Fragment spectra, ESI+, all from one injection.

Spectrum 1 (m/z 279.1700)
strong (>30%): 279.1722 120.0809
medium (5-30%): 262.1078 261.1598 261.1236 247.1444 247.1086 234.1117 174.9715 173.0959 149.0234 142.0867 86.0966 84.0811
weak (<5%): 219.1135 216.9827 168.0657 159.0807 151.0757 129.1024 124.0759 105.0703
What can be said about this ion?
Tentative composition C15H23N2O3+. Likely class: Carboxylic acids and derivatives. Elutes at 230 s.
Assigned peaks: 279.1722 C15H23N2O3+ precursor; 261.1598 C15H21N2O2+; 247.1444 C14H19N2O2+; 234.1117 C13H16NO3+; 219.1135 C12H15N2O2+; 173.0959 C12H13O+; 168.0657 C8H10NO3+; 159.0807 C11H11O+; 151.0757 C9H11O2+; 149.0234 C8H5O3+; 142.0867 C7H12NO2+; 129.1024 C6H13N2O+; 124.0759 C7H10NO+; 120.0809 C8H10N+; 105.0703 C8H9+; 86.0966 C5H12N+; 84.0811 C5H10N+

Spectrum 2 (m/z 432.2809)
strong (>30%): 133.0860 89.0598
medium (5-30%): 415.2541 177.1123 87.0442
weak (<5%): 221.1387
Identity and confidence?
Likely Nonaethylene glycol, OCCOCCOCCOCCOCCOCCOCCOCCOCCO (C18H38O10, [M+NH4]+). Likely class: Organooxygen compounds. Elutes at 231 s.
Assigned peaks: 415.2541 C18H39O10+; 177.1123 C8H17O4+ from *CCOCCOCCOCCO; 133.0860 C6H13O3+ from *CCOCCOCCO; 89.0598 C4H9O2+ from *CCOCCO; 87.0442 C4H7O2+
Possible structures for C18H38O10 [M+NH4]+ (probability): Nonaethylene glycol, OCCOCCOCCOCCOCCOCCOCCOCCOCCO: 0.88; not listed: 0.12

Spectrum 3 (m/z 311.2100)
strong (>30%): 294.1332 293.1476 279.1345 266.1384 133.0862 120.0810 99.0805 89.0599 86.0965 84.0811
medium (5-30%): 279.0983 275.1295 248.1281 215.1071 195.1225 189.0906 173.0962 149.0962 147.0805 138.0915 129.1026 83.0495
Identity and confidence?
Small ions: 149.0962 C10H13O+, 138.0915 C8H12NO+, 133.0862 C6H13O3+, 129.1026 C6H13N2O+, 120.0810 C8H10N+, 99.0805 C6H11O+, 89.0599 C4H9O2+, 86.0965 C5H12N+, 84.0811 C5H10N+, 83.0495 C5H7O+. Possible markers: 133.0862 (polyethylene glycol unit), 120.0810 (phenylalanine immonium), 89.0599 (polyethylene glycol unit). No formula scored well. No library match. Elutes at 233 s.

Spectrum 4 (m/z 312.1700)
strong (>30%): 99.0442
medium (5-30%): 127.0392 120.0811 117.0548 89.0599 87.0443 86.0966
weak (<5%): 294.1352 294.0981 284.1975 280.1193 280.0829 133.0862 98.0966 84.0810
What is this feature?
Small ions: 120.0811 C8H10N+, 117.0548 C5H9O3+, 99.0442 C5H7O2+, 89.0599 C4H9O2+, 87.0443 C4H7O2+, 86.0966 C5H12N+. Ranked ion formulas (unconfirmed): C18H22N3O2+ 0.37. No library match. Elutes at 233 s.

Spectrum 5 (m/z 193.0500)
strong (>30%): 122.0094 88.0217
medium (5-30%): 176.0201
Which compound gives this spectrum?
Tentative composition C10H9O4+. A better scan would help confirm this. Some main peaks are unassigned, so the spectrum may be mixed. Elutes at 233 s.

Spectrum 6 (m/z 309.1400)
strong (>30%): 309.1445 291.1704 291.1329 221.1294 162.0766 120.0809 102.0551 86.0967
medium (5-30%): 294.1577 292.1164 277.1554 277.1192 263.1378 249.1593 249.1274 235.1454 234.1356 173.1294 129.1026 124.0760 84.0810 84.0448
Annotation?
Likely metal adduct ion. Elutes at 234 s.

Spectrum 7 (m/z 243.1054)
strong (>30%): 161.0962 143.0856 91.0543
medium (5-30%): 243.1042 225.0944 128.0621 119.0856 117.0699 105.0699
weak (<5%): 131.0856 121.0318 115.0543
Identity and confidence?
Likely formula C12H18O3S ([M+H]+, ion C12H19O3S+). Likely class: Benzene and substituted derivatives. Elutes at 234 s.
Assigned peaks: 243.1042 C12H19O3S+ precursor; 225.0944 C12H17O2S+; 161.0962 C11H13O+; 143.0856 C11H11+; 131.0856 C10H11+; 128.0621 C10H8+•; 119.0856 C9H11+; 117.0699 C9H9+; 105.0699 C8H9+; 91.0543 C7H7+

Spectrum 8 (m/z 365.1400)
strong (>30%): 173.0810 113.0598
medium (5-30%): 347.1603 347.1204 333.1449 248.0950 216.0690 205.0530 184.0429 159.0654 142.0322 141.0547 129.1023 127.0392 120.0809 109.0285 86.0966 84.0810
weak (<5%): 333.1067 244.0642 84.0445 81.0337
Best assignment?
Small ions: 173.0810 C8H13O4+, 159.0654 C7H11O4+, 141.0547 C7H9O3+, 129.1023 C6H13N2O+, 127.0392 C6H7O3+, 120.0809 C8H10N+, 113.0598 C6H9O2+, 109.0285 C6H5O2+, 86.0966 C5H12N+, 84.0810 C5H10N+. No formula scored well. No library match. Elutes at 235 s.

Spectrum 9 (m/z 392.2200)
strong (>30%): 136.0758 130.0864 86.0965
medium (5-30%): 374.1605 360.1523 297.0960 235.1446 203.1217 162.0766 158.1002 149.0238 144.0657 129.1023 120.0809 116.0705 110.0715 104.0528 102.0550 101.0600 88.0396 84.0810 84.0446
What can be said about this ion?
Small ions: 162.0766 C6H12NO4+, 144.0657 C6H10NO3+, 136.0758 C8H10NO+, 130.0864 C6H12NO2+, 129.1023 C6H13N2O+, 120.0809 C8H10N+, 116.0705 C5H10NO2+, 110.0715 C5H8N3+, 102.0550 C4H8NO2+, 101.0600 C5H9O2+, 88.0396 C3H6NO2+, 86.0965 C5H12N+, 84.0810 C5H10N+, 84.0446 C4H6NO+. Possible markers: 136.0758 (tyrosine immonium), 120.0809 (phenylalanine immonium), 86.0965 (leucine or isoleucine immonium). No formula scored well. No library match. Elutes at 236 s.

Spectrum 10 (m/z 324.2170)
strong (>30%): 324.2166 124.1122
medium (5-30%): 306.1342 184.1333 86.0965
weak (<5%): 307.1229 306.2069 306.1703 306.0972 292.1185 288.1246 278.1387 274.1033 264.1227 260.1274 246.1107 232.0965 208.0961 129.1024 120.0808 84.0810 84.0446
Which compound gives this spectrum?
Likely formula C18H29NO4 ([M+H]+, ion C18H30NO4+). Elutes at 238 s.
Assigned peaks: 324.2166 C18H30NO4+ precursor; 306.2069 C18H28NO3+; 184.1333 C10H18NO2+; 124.1122 C8H14N+; 120.0808 C8H10N+; 86.0965 C5H12N+; 84.0810 C5H10N+

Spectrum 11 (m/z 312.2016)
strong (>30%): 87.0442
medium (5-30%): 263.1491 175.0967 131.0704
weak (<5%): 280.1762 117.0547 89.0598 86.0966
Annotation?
Likely formula C13H26O7 ([M+NH4]+, ion C13H30NO7+). Elutes at 238 s.
Assigned peaks: 263.1491 C12H23O6+; 131.0704 C6H11O3+; 89.0598 C4H9O2+; 87.0442 C4H7O2+

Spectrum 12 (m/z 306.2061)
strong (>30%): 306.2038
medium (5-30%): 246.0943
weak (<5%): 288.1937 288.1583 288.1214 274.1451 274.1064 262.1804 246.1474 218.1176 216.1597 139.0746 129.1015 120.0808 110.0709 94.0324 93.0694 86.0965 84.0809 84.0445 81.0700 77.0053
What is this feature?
Small ions: 120.0808 C8H10N+, 86.0965 C5H12N+, 84.0809 C5H10N+, 84.0445 C4H6NO+, 81.0700 C6H9+. Possible markers: 120.0808 (phenylalanine immonium), 86.0965 (leucine or isoleucine immonium), 84.0809 (lysine or pipecolate immonium). No formula scored well. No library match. Elutes at 239 s.

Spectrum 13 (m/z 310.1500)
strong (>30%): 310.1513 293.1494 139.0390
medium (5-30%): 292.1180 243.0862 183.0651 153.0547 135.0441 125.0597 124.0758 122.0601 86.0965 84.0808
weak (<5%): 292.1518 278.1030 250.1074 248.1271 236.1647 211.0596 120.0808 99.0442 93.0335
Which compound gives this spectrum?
Likely formula C12H20O8 ([M+NH4]+, ion C12H24NO8+). Elutes at 239 s.
Assigned peaks: 310.1513 C12H24NO8+ precursor; 243.0862 C11H15O6+; 211.0596 C10H11O5+; 183.0651 C9H11O4+; 153.0547 C8H9O3+; 139.0390 C7H7O3+; 135.0441 C8H7O2+; 125.0597 C7H9O2+; 99.0442 C5H7O2+; 93.0335 C6H5O+

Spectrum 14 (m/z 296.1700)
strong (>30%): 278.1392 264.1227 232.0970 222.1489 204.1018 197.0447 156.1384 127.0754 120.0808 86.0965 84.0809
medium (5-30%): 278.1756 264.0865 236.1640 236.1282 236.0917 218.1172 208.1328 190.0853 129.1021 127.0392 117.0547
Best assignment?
Small ions: 156.1384 C9H18NO+, 129.1021 C6H13N2O+, 117.0547 C5H9O3+, 86.0965 C5H12N+, 84.0809 C5H10N+. Possible markers: 86.0965 (leucine or isoleucine immonium), 84.0809 (lysine or pipecolate immonium). No formula scored well. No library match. Elutes at 240 s.

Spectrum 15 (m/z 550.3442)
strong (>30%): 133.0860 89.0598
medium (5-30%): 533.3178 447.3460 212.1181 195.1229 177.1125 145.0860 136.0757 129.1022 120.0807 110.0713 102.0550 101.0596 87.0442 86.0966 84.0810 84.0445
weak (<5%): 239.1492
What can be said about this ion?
Tentative composition C23H52NO13+. Elutes at 241 s.
Assigned peaks: 533.3178 C23H49O13+; 239.1492 C10H23O6+; 195.1229 C8H19O5+; 177.1125 C8H17O4+; 145.0860 C7H13O3+; 133.0860 C6H13O3+; 101.0596 C5H9O2+; 89.0598 C4H9O2+; 87.0442 C4H7O2+

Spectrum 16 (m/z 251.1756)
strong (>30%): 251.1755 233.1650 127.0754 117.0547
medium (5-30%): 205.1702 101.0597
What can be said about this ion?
The ion is C14H23N2O2+. A better scan would help confirm this. Elutes at 241 s.

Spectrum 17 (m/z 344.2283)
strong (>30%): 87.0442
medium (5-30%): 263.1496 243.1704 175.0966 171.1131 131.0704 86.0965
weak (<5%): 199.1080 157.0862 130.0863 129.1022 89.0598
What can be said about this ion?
Tentative composition C14H34NO8+. Another ion of the same compound would help confirm this. Elutes at 242 s.
Assigned peaks: 263.1496 C12H23O6+; 175.0966 C8H15O4+; 131.0704 C6H11O3+; 87.0442 C4H7O2+; 86.0965 C5H12N+

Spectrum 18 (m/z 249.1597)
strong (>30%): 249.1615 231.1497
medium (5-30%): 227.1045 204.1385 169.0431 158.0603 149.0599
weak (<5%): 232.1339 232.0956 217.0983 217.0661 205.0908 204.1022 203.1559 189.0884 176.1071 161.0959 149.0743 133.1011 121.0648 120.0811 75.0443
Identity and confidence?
Neutral losses: H2O to 231.1497, CH3NO to 204.1385. Ranked ion formulas (unconfirmed): C14H21N2O2+ 0.90. If right, neutral C14H20N2O2, [M+H]+. Under C14H21N2O2+: main product ions: 232.1339 C14H18NO2+, 231.1497 C14H19N2O+, 204.1385 C13H18NO+, 204.1022 C12H14NO2+, 176.1071 C11H14NO+, 161.0959 C11H13O+, 149.0599 C9H9O2+, 133.1011 C10H13+, 121.0648 C8H9O+, 120.0811 C8H10N+, 75.0443 C3H7O2+. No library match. Elutes at 243 s.

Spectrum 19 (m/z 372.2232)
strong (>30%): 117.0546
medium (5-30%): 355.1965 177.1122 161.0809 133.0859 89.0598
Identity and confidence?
Likely COC(=O)COCCOCCOCCOCCOCCOCCO (C15H30O9, [M+NH4]+). Likely class: Carboxylic acids and derivatives. Elutes at 243 s.
Assigned peaks: 355.1965 C15H31O9+; 177.1122 C8H17O4+ from *CCOCCOCCOCCO; 161.0809 C7H13O4+; 133.0859 C6H13O3+ from *CCOCCOCCO; 117.0546 C5H9O3+; 89.0598 C4H9O2+ from *CCOCCO
Possible structures for C15H30O9 [M+NH4]+ (probability): COC(=O)COCCOCCOCCOCCOCCOCCO: 0.73; O=C(O)CCOCCOCCOCCOCCOCCOCCO: 0.05; not listed: 0.22

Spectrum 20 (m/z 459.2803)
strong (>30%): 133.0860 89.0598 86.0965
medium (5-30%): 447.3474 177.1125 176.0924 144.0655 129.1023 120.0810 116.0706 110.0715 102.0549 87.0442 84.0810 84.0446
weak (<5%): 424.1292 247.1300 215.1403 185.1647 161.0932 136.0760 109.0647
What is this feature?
Small ions: 144.0655 C6H10NO3+, 133.0860 C6H13O3+, 129.1023 C6H13N2O+, 120.0810 C8H10N+, 116.0706 C5H10NO2+, 110.0715 C5H8N3+, 102.0549 C4H8NO2+, 89.0598 C4H9O2+, 87.0442 C4H7O2+, 86.0965 C5H12N+, 84.0810 C5H10N+, 84.0446 C4H6NO+. Possible markers: 133.0860 (polyethylene glycol unit), 89.0598 (polyethylene glycol unit), 86.0965 (leucine or isoleucine immonium). No formula scored well. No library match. Elutes at 245 s.

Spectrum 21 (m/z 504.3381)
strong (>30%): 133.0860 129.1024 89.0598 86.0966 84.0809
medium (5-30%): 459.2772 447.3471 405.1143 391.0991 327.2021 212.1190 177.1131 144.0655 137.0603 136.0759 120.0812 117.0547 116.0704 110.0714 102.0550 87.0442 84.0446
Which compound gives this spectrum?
Tentative composition C22H50NO11+. Elutes at 245 s.
Assigned peaks: 327.2021 C14H31O8+; 212.1190 C15H16O+•; 177.1131 C8H17O4+; 137.0603 C8H9O2+; 133.0860 C6H13O3+; 117.0547 C5H9O3+; 89.0598 C4H9O2+; 87.0442 C4H7O2+

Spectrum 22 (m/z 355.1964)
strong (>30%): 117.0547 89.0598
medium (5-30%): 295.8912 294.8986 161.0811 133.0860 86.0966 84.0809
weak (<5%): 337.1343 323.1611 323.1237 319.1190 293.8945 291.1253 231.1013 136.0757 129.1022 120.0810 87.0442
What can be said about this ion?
Tentatively COC(=O)COCCOCCOCCOCCOCCOCCO or a related isomer (C15H30O9, [M+H]+). Likely class: Carboxylic acids and derivatives. Elutes at 245 s.
Assigned peaks: 161.0811 C7H13O4+; 133.0860 C6H13O3+; 117.0547 C5H9O3+; 89.0598 C4H9O2+
Possible structures for C15H30O9 [M+H]+ (probability): COC(=O)COCCOCCOCCOCCOCCOCCO: 0.27; not listed: 0.73

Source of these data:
Source given for the study: environmental samples
Acquired on: Q Exactive
Preparation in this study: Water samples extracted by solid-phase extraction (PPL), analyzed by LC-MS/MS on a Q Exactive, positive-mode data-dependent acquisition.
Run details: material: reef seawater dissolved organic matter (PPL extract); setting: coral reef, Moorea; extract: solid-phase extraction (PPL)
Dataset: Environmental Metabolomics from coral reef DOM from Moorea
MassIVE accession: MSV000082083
